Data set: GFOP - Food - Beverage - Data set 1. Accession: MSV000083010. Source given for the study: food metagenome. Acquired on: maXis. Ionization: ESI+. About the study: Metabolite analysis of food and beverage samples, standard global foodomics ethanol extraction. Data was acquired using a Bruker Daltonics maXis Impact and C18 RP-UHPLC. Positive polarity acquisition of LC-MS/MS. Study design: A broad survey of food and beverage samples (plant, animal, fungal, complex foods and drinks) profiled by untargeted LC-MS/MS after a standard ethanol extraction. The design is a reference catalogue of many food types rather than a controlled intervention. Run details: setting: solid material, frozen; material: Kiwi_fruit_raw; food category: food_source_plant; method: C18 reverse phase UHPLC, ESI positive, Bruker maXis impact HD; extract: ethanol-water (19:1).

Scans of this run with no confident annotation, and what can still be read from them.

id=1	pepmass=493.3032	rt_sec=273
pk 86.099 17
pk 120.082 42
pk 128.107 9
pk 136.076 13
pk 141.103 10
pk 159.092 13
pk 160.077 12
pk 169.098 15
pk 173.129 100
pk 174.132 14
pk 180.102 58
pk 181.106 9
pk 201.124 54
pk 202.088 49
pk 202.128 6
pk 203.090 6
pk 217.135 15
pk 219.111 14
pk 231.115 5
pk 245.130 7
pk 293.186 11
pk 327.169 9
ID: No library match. No confident formula. Low-mass fragments fit 159.092 C10H11N2+.

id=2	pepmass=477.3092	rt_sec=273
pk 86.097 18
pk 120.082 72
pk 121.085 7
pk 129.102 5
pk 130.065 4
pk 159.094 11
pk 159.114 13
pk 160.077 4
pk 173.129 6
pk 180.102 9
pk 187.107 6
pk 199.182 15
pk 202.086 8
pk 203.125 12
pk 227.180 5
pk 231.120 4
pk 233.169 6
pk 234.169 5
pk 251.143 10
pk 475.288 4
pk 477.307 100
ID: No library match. No confident formula. Low-mass fragments fit 130.065 C9H8N+, 86.097 C5H12N+.

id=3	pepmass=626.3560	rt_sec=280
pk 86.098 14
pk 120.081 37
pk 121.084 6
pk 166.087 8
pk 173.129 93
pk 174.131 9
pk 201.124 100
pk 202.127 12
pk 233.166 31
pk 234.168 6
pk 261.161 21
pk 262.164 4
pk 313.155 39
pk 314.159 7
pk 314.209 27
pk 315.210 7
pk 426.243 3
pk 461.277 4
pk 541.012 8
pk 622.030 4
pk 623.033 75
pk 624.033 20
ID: Best ion formula, uncertain: C33H48N5O7+.
Peak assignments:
  166.087 C9H12NO2+
  173.129 C8H17N2O2+
  201.124 C9H17N2O3+
  233.166 C14H21N2O+
  261.161 C15H21N2O2+
  313.155 C18H21N2O3+
  314.209 C15H28N3O4+
  461.277 C24H37N4O5+

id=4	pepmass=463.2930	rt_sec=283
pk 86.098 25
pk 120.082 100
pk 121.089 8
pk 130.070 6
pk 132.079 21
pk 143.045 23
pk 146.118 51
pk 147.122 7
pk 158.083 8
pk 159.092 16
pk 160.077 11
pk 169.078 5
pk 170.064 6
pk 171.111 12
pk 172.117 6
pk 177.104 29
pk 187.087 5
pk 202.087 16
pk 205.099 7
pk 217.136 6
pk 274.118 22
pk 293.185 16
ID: Best ion formula, uncertain: C24H39N4O5+.
Peak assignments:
  143.045 C5H7N2O3+
  146.118 C7H16NO2+
  159.092 C10H11N2+
  160.077 C10H10NO+
  177.104 C10H13N2O+
  187.087 C11H11N2O+
  202.087 C12H12NO2+
  205.099 C11H13N2O2+
  217.136 C13H17N2O+
  274.118 C14H16N3O3+
  293.185 C16H25N2O3+

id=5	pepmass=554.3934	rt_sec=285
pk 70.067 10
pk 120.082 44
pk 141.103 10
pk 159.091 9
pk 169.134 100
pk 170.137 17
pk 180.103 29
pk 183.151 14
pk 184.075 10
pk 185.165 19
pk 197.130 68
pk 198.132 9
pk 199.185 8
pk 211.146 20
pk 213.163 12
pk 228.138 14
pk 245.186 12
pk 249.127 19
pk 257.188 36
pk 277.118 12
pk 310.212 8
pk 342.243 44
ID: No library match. No confident formula. Low-mass fragments fit 141.103 C7H13N2O+.

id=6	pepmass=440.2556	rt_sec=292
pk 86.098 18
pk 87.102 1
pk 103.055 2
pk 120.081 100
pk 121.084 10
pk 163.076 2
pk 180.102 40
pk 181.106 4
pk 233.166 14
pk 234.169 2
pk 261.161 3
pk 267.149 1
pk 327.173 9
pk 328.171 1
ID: Tentatively COC(=O)C(Cc1ccccc1)NC(=O)C(CC(C)C)NC(=O)C(N)Cc1ccccc1 or a related isomer (C25H33N3O4, [M+H]+).
Possible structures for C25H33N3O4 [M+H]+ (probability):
  COC(=O)C(Cc1ccccc1)NC(=O)C(CC(C)C)NC(=O)C(N)Cc1ccccc1 (0.24)
  COC(=O)C(Cc1ccccc1)NC(=O)C(Cc1ccccc1)NC(=O)C(N)CC(C)C (in silico) (0.06)
  something else (0.70)
Peak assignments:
  180.102 C10H14NO2+
  233.166 C14H21N2O+
  327.173 C19H23N2O3+

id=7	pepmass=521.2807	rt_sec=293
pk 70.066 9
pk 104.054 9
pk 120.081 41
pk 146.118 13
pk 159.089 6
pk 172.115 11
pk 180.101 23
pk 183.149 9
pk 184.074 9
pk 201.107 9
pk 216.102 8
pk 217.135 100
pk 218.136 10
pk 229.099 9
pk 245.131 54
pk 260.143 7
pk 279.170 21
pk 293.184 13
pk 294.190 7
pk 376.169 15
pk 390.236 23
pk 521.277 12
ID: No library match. No confident formula. Low-mass fragments fit 70.066 C4H8N+.

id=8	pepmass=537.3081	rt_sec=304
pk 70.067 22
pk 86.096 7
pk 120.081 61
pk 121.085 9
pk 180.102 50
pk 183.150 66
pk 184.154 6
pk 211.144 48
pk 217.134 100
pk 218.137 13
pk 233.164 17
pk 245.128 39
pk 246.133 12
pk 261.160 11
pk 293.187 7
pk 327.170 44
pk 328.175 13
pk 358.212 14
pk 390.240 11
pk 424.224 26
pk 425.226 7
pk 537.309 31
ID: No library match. No confident formula. Low-mass fragments fit 86.096 C5H12N+.

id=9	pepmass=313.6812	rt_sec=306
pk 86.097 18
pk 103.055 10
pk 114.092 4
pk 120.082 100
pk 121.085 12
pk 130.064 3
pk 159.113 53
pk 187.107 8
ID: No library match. No confident formula. Low-mass fragments fit 103.055 C8H7+, 86.097 C5H12N+.

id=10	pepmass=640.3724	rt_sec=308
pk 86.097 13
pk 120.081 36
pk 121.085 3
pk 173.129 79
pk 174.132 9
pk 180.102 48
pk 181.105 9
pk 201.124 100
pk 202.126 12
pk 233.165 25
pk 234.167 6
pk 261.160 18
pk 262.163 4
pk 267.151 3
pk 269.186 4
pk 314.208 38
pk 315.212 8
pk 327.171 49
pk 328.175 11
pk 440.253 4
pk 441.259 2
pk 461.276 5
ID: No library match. No confident formula. Low-mass fragments fit 86.097 C5H12N+.

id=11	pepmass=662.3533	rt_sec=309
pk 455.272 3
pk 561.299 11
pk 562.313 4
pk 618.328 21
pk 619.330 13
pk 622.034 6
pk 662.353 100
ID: Best ion formula, uncertain: C34H49N5NaO7+.
Peak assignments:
  562.313 C32H45NNaO6+
  662.353 C34H49N5NaO7+ (precursor)

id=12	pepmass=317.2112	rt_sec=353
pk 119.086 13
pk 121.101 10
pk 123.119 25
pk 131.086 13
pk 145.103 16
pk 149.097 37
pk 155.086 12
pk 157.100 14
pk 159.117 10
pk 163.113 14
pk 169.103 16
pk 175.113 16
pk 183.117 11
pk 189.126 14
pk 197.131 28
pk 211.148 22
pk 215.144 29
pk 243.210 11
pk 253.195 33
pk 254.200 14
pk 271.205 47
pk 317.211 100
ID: Composition C20H29O3+; not identified further.

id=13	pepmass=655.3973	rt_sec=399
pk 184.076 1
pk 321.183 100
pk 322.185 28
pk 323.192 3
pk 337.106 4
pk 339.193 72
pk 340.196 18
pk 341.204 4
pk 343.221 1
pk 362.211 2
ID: Best ion formula, uncertain: C40H56NaO6+.
Peak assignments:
  321.183 C20H26NaO2+
  339.193 C20H28NaO3+

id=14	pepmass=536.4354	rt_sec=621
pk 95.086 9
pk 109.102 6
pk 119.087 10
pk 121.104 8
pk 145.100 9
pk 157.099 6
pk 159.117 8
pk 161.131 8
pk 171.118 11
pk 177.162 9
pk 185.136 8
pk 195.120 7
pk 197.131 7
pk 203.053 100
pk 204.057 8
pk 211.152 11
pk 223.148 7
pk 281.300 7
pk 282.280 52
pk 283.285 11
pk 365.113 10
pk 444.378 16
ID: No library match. No confident formula. Low-mass fragments fit 171.118 C13H15+, 159.117 C12H15+, 119.087 C9H11+, 109.102 C8H13+, 95.086 C7H11+.
